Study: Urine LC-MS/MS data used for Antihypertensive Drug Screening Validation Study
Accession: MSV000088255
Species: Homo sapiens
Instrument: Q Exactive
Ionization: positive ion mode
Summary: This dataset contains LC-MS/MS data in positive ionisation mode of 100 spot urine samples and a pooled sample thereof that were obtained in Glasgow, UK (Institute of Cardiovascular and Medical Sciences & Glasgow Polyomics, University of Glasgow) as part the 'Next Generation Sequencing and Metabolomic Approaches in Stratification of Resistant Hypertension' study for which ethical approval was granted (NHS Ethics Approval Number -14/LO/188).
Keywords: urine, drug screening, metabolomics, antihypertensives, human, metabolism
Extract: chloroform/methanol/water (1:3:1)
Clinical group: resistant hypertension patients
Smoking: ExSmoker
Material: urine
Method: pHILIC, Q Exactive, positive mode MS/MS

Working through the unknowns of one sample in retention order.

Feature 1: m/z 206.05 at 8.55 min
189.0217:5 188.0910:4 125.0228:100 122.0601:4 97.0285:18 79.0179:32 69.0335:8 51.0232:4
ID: By mass alone: 97.0285 C5H5O2+, 69.0335 C4H5O+.

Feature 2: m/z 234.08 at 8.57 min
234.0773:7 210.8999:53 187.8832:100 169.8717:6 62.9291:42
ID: Likely inorganic or metal-containing ion.

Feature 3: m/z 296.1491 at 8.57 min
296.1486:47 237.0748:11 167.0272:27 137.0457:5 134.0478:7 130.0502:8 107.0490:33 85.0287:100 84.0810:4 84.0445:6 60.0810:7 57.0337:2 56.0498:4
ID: By mass alone: 137.0457 C5H5N4O+, 130.0502 C5H8NO3+, 107.0490 C7H7O+, 85.0287 C4H5O2+, 84.0445 C4H6NO+, 60.0810 C3H10N+. Possible markers: 85.0287 (the acylcarnitine marker).

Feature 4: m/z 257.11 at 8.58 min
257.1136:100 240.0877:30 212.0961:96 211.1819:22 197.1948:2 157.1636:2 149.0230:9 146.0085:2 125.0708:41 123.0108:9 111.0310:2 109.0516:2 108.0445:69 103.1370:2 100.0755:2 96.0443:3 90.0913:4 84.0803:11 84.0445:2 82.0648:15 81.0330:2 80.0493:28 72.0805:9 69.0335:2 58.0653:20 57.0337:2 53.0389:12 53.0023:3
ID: By mass alone: 82.0648 C5H8N+, 80.0493 C5H6N+, 72.0805 C4H10N+, 58.0653 C3H8N+, 53.0389 C4H5+.

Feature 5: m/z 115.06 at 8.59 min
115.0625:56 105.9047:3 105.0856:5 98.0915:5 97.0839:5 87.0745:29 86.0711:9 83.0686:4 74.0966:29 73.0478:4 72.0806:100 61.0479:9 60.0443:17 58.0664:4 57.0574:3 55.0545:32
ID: By mass alone: 60.0443 C2H6NO+.

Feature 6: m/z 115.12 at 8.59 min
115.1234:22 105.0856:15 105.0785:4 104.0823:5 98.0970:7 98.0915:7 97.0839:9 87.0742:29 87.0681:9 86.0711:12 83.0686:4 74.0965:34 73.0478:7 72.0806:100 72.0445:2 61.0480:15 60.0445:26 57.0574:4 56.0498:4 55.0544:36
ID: Unassigned.

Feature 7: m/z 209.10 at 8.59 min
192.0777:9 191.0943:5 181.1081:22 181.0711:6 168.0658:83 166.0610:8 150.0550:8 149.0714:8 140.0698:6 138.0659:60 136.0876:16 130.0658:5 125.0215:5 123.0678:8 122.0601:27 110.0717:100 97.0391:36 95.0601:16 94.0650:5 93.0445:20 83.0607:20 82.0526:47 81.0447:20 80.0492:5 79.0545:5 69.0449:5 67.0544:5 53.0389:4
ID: By mass alone: 110.0717 C5H8N3+, 95.0601 C5H7N2+, 83.0607 C4H7N2+, 81.0447 C4H5N2+. Possible markers: 110.0717 (histidine immonium).

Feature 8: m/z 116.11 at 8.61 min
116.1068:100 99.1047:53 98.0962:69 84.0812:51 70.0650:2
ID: Not annotated.

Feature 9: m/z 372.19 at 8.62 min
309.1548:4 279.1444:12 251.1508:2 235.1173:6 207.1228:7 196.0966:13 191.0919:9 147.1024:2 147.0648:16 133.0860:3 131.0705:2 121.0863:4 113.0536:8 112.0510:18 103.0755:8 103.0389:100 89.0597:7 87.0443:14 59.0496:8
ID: By mass alone: 147.0648 C6H11O4+, 103.0755 C5H11O2+, 103.0389 C4H7O3+, 89.0597 C4H9O2+, 87.0443 C4H7O2+, 59.0496 C3H7O+.

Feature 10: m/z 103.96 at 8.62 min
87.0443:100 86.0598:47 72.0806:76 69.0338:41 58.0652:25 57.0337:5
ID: Not annotated.

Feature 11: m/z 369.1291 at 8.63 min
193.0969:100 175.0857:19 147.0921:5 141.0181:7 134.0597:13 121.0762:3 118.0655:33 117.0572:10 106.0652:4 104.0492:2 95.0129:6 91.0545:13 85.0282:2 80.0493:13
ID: By mass alone: 141.0181 C6H5O4+, 134.0597 C8H8NO+, 118.0655 C8H8N+, 95.0129 C5H3O2+, 91.0545 C7H7+, 80.0493 C5H6N+.

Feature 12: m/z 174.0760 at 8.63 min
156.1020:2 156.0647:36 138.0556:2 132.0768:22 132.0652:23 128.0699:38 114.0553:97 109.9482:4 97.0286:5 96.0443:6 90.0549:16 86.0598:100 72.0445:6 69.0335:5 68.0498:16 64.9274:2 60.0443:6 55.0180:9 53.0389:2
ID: By mass alone: 132.0652 C5H10NO3+, 114.0553 C5H8NO2+, 96.0443 C5H6NO+, 90.0549 C3H8NO2+, 86.0598 C4H8NO+, 72.0445 C3H6NO+, 69.0335 C4H5O+, 68.0498 C4H6N+, 60.0443 C2H6NO+, 55.0180 C3H3O+.

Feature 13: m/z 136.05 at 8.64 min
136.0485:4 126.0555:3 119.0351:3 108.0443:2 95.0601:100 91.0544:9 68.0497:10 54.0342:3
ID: By mass alone: 68.0497 C4H6N+.

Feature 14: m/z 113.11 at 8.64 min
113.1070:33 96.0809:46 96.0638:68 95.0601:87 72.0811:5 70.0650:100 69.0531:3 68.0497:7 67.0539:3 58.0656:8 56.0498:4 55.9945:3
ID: No confident match or formula.

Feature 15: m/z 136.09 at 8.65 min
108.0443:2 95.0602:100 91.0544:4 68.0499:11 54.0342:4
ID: Unassigned.

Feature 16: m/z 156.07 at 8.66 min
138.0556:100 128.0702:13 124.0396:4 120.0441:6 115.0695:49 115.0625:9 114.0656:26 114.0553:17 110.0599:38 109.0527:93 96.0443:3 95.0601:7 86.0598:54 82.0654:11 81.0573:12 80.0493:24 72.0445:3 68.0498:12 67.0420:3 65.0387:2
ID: By mass alone: 95.0601 C5H7N2+, 82.0654 C5H8N+, 80.0493 C5H6N+.

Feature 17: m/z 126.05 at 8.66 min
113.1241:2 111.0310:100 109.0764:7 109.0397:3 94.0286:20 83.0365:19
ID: Unassigned.

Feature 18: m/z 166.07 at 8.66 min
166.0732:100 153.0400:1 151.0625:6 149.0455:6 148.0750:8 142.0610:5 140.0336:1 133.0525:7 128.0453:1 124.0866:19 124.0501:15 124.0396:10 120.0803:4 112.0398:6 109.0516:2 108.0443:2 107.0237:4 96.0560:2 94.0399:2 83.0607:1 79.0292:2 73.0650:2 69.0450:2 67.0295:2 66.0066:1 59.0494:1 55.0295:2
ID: By mass alone: 124.0501 C5H6N3O+, 96.0560 C4H6N3+, 69.0450 C3H5N2+, 67.0295 C3H3N2+, 59.0494 C3H7O+, 55.0295 C2H3N2+.

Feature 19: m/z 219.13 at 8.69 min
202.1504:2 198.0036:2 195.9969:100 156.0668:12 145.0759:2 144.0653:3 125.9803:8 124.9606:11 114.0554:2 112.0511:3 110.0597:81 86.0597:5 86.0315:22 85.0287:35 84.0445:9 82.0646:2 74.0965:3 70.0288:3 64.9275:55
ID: No confident match or formula.
